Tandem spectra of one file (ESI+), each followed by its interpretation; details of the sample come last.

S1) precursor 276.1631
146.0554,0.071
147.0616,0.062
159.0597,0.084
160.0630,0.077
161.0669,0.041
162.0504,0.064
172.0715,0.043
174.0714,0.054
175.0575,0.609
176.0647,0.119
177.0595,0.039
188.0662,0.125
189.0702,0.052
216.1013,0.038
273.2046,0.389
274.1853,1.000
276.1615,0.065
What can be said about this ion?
Ion formula probably C16H22NO3+. A better scan would help confirm this. Some main peaks are unassigned, so the spectrum may be mixed. RT 4.4 min.

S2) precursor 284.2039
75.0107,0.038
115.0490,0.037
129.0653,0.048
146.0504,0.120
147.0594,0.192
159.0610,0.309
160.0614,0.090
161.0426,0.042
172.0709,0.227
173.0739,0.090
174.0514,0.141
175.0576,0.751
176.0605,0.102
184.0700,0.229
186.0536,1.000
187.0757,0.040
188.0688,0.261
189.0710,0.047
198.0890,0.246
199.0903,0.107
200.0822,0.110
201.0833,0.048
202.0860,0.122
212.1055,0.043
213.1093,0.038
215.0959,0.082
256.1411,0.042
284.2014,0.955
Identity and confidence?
Ion formula probably C19H26NO+. A better scan would help confirm this. Some main peaks are unassigned, so the spectrum may be mixed. RT 4.5 min.

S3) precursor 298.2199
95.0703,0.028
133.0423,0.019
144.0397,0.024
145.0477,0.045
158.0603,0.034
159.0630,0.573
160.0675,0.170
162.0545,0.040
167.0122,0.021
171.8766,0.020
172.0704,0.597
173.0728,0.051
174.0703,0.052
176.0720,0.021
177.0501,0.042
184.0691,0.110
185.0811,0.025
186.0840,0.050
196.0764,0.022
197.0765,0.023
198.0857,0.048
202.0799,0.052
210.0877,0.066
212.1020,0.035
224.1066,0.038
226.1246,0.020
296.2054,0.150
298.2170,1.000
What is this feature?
Ion formula probably C20H28NO+. Some main peaks are unassigned, so the spectrum may be mixed. RT 4.5 min.

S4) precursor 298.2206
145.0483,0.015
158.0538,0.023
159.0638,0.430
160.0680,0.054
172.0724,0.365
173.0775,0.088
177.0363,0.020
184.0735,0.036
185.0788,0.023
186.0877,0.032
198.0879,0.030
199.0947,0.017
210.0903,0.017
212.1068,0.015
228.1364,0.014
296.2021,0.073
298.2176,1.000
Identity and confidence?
Ion formula probably C20H28NO+. A better scan would help confirm this. RT 4.6 min.

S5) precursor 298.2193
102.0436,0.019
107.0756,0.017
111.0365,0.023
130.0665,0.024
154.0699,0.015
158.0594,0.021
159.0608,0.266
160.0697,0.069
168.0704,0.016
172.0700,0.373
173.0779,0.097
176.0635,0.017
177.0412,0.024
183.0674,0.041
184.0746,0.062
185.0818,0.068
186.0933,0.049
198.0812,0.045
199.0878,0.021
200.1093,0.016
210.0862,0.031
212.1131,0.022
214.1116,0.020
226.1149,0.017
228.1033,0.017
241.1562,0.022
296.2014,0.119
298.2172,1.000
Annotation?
Ion formula probably C20H28NO+. RT 4.5 min.

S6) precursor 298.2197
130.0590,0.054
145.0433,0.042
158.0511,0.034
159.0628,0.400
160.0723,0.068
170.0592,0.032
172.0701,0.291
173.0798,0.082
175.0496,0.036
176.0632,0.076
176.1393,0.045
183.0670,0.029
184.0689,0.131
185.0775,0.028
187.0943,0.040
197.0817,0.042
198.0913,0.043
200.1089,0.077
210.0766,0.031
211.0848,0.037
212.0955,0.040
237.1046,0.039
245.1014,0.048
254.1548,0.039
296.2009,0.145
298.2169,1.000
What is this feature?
Ion formula probably C20H28NO+. A better scan would help confirm this. RT 4.3 min.

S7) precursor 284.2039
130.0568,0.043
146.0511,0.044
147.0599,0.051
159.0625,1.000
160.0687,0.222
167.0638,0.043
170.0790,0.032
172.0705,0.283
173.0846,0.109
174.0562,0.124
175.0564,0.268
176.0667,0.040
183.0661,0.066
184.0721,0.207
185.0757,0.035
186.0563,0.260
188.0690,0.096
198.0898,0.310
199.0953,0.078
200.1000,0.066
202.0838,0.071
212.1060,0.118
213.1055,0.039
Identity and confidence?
Ion formula probably C19H26NO+. A better scan would help confirm this. Some main peaks are unassigned, so the spectrum may be mixed. RT 4.5 min.

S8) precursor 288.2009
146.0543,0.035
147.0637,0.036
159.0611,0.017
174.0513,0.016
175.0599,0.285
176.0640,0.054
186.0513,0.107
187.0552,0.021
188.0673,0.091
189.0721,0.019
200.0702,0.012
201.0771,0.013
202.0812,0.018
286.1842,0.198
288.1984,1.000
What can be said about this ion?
Probably not a sample metabolite as such: calcium adduct ion, CaC17H30N+. Confidence 0.56. RT 4.7 min.

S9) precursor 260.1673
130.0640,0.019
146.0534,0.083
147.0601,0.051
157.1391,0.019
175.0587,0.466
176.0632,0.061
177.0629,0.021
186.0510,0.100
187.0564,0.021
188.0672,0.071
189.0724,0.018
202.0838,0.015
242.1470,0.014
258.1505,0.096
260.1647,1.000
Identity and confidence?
Probably not a sample metabolite as such: calcium adduct ion, CaC15H26N+. Confidence 0.56. RT 4.4 min.

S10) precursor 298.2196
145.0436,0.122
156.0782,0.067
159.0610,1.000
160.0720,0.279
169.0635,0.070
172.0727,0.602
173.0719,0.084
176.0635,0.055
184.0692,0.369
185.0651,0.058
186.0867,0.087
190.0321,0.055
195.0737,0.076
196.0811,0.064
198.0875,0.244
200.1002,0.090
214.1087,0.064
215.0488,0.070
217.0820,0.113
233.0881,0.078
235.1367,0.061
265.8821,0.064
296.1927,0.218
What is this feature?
Ion formula probably C20H28NO+. A better scan would help confirm this. Some main peaks are unassigned, so the spectrum may be mixed. RT 4.3 min.

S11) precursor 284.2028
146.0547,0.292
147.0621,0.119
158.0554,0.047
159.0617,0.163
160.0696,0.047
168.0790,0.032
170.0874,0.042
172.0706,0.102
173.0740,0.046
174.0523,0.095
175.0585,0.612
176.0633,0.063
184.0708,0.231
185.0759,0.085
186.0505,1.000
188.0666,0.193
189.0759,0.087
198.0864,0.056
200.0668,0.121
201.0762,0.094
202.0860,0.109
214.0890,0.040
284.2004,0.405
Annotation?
Ion formula probably C19H26NO+. A better scan would help confirm this. Some main peaks are unassigned, so the spectrum may be mixed. RT 4.7 min.

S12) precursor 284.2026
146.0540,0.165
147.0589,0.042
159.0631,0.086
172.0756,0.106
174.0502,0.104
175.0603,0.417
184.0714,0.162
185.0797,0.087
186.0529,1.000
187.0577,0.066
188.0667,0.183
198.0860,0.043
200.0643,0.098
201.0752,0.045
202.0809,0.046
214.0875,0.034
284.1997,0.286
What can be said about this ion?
Ion formula probably C19H26NO+. A better scan would help confirm this. Some main peaks are unassigned, so the spectrum may be mixed. RT 4.7 min.

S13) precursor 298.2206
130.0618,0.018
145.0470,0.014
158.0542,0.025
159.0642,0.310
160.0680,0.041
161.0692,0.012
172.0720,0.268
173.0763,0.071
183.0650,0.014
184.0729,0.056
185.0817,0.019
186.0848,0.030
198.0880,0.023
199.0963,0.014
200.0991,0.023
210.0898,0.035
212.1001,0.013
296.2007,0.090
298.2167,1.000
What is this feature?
Ion formula probably C20H28NO+. A better scan would help confirm this. RT 4.6 min.

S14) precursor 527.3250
159.0625,0.069 <C5H12NaO4+>
175.0581,0.051
184.0689,0.064
185.0821,0.069 <C9H13O4+>
187.0559,0.061
211.1219,0.085
245.0715,0.080
246.9711,0.059
258.1357,0.064
260.1609,0.048
261.1202,0.075
270.1843,1.000
271.1806,0.147
272.1994,0.811
273.1963,0.152
276.1597,0.048
286.1793,0.101
317.0996,0.072
342.2554,0.061
357.1843,0.096 <C16H30NaO7+>
381.2787,0.099
527.3211,0.152 <C26H48NaO9+ (precursor)>
Identity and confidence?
[M+Na]+ of C26H48O9; a weak lead is Rha-C10-C10, CCCCCCCC(CC(=O)O)OC(=O)CC(CCCCCCC)OC1OC(C)C(O)C(O)C1O or something close to it. A better scan would help confirm this. Confidence 0.62. RT 4.3 min.
Chance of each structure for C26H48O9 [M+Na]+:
Rha-C10-C10, CCCCCCCC(CC(=O)O)OC(=O)CC(CCCCCCC)OC1OC(C)C(O)C(O)C1O 0.62
other 0.38

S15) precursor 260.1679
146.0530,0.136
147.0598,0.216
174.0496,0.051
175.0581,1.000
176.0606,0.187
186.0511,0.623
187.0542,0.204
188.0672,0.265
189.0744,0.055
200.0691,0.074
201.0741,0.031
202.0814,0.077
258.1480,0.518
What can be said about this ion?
Probably not a sample metabolite as such: calcium adduct ion, CaC15H26N+. Confidence 0.56. RT 4.3 min.

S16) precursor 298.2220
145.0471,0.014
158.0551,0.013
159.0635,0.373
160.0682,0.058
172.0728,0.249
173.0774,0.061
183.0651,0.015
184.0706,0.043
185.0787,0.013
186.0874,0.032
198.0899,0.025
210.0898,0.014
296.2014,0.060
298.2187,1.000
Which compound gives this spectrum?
Ion formula probably C20H28NO+. RT 4.7 min.

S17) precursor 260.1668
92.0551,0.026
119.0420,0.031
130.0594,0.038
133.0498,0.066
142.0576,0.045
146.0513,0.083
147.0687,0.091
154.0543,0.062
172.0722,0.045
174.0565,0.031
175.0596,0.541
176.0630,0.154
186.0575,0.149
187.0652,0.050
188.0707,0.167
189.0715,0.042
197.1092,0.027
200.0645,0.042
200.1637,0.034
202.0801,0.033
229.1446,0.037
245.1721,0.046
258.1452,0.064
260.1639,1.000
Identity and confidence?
Ion formula probably C16H22NO2+. A better scan would help confirm this. RT 4.7 min.

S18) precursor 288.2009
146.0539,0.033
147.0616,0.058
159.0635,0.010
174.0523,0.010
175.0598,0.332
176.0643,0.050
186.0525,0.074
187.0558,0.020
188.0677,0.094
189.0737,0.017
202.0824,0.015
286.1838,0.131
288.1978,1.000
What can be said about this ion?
Probably not a sample metabolite as such: calcium adduct ion, CaC17H30N+. Confidence 0.56. RT 4.7 min.

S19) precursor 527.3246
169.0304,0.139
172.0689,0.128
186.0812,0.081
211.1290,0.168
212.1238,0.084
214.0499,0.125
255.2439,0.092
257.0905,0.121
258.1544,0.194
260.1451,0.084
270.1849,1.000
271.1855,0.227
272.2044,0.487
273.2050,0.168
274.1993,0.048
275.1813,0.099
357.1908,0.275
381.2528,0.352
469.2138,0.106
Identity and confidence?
Ion formula probably C26H48NaO9+. A better scan would help confirm this. RT 4.5 min.

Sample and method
Organism: Pseudomonas aeruginosa
Instrument: microTOF LC
Sample: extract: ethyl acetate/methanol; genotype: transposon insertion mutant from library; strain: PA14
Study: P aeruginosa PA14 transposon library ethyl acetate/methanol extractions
Keywords: proteomics
